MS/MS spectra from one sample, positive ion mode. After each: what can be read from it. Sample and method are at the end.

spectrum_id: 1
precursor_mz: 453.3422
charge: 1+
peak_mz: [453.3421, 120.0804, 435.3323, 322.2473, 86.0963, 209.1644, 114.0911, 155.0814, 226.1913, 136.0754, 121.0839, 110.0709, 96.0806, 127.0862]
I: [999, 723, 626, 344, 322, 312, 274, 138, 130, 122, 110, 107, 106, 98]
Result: Ion formula probably C24H45N4O4+. A better scan would help confirm this. Confidence 0.78. Observed at 133 s.
Assigned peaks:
- 453.3421: C24H45N4O4+ precursor
- 435.3323: C24H43N4O3+ loss of H2O
- 322.2473: C18H32N3O2+
- 226.1913: C12H24N3O+
- 209.1644: C12H21N2O+
- 155.0814: C7H11N2O2+
- 136.0754: C8H10NO+
- 127.0862: C6H11N2O+
- 120.0804: C8H10N+
- 114.0911: C6H12NO+
- 110.0709: C5H8N3+
- 96.0806: C6H10N+
- 86.0963: C5H12N+

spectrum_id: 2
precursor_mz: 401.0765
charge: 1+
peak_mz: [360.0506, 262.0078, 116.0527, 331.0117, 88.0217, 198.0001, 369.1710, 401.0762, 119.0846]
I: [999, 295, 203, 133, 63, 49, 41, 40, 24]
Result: Formula candidates: C17H18N2NaO6S+ (score 0.35, explains 94%). Observed at 311 s.

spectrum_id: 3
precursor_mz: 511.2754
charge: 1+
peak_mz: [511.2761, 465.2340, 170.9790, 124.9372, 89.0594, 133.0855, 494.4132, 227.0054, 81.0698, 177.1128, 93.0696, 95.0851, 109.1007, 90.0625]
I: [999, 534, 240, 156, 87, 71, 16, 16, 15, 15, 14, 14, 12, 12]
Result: Precursor loses C2H6O to 465.2340. Low-mass fragments fit 133.0855 C6H13O3+, 89.0594 C4H9O2+. Commonly read as 89.0594 (polyethylene glycol unit), though other structures fit. Observed at 404 s.

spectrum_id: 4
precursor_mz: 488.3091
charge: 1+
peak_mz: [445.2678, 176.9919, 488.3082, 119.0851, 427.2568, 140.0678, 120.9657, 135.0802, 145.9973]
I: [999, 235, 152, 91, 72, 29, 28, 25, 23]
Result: Probably LPE O-18:1, C23H48NO6P, as [M+Na]+. Confidence 0.71. Observed at 342 s.
Assigned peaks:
- 488.3082: C23H48NNaO6P+ precursor
- 445.2678: C21H43NaO6P+ loss of C2H5N
- 427.2568: C21H41NaO5P+ loss of C2H7NO
- 176.9919: C3H7NaO5P+
- 119.0851: C9H11+

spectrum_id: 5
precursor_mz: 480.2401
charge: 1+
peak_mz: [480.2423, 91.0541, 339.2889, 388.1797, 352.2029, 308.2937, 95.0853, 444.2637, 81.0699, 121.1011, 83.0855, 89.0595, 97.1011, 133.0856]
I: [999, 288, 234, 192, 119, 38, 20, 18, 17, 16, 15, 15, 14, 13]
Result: Low-mass fragments fit 121.1011 C9H13+, 95.0853 C7H11+, 91.0541 C7H7+, 89.0595 C4H9O2+, 83.0855 C6H11+, 81.0699 C6H9+. Commonly read as 91.0541 (benzyl or tropylium), though other structures fit. Observed at 302 s.

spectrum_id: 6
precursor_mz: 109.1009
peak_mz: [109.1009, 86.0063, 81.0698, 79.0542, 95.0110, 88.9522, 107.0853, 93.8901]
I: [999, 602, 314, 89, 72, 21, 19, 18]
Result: Ion formula C8H13+; adduct and structure open. A better scan would help confirm this. Observed at 126 s.

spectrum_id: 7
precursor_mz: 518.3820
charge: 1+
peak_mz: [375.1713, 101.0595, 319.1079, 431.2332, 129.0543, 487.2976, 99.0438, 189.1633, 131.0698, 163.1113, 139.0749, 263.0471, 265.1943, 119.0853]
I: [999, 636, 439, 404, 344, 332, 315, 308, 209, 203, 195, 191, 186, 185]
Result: Low-mass fragments fit 163.1113 C11H15O+, 131.0698 C6H11O3+, 129.0543 C6H9O3+, 119.0853 C9H11+, 101.0595 C5H9O2+, 99.0438 C5H7O2+. Observed at 396 s.

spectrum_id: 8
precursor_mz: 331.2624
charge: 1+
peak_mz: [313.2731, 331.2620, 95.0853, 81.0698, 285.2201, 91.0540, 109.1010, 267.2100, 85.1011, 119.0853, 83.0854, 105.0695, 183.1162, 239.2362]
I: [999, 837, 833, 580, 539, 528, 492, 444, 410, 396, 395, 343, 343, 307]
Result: Ion formula probably C22H35O2+. Confidence 0.89. Observed at 377 s.
Assigned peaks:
- 331.2620: C22H35O2+ precursor
- 285.2201: C20H29O+ loss of C2H6O
- 267.2100: C20H27+ loss of C2H8O2
- 239.2362: C16H31O+ loss of C6H4O
- 119.0853: C9H11+
- 109.1010: C8H13+
- 105.0695: C8H9+
- 95.0853: C7H11+
- 91.0540: C7H7+
- 85.1011: C6H13+
- 83.0854: C6H11+
- 81.0698: C6H9+

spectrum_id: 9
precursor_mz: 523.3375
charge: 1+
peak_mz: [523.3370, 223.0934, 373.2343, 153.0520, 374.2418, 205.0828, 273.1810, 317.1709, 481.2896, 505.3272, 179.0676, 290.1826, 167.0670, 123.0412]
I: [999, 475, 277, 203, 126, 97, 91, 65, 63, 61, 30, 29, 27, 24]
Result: Formula candidates: C31H48NaO5+ (score 0.33, explains 91%). Precursor loses H2O to 505.3272. Observed at 396 s.

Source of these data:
Organism or sample type: Homo sapiens
Acquired on: Q Exactive
Preparation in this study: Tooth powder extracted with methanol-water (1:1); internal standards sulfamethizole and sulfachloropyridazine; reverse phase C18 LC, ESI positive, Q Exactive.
Clinical group: no disease reported
Extract: methanol-water (1:1)
Material: tooth powder
Method: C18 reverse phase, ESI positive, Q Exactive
Dataset: phase2 1000 teeth
Tags: Teeth, Stains
